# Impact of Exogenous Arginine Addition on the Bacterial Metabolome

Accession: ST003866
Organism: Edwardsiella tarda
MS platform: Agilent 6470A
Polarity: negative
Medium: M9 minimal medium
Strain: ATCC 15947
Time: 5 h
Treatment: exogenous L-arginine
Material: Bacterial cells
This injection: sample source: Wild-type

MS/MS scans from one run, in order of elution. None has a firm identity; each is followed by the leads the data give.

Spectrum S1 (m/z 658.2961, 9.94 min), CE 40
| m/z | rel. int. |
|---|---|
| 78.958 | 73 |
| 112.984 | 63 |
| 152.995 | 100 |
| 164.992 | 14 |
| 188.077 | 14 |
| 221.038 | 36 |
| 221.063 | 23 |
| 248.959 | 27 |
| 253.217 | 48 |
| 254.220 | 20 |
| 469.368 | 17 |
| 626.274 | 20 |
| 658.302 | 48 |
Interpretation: A weak lead: PS 23:2;O2, C29H52NO12P, [M+Na-2H]-. Another ion of the same compound would help confirm this. The spectrum may be mixed.
Annotated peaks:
626.274 = C28H46NNaO11P-
253.217 = C16H29O2-
164.992 = C2H7NaO5P-
112.984 = C2H2NaO4-
78.958 = O3P-

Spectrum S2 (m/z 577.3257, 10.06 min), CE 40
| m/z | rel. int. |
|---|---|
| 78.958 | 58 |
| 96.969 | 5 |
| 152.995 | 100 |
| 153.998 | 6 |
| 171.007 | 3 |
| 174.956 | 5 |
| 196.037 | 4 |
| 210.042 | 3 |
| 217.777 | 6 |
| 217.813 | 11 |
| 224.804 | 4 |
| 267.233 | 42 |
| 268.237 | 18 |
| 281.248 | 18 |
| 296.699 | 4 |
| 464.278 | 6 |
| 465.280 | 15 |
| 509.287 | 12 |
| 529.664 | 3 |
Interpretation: Best ion formula, uncertain: C27H50N2O9P-. Likely class: Glycerophospholipids. The spectrum may be mixed.
Annotated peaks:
281.248 = C18H33O2-
267.233 = C17H31O2-
196.037 = C5H11NO5P-
96.969 = H2O4P-
78.958 = O3P-

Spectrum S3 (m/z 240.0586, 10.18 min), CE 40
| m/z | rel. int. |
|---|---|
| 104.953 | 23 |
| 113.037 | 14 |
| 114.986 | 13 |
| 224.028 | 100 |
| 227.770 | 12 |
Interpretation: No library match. Tentative formulas, best first: C15H11ClN- 0.39.
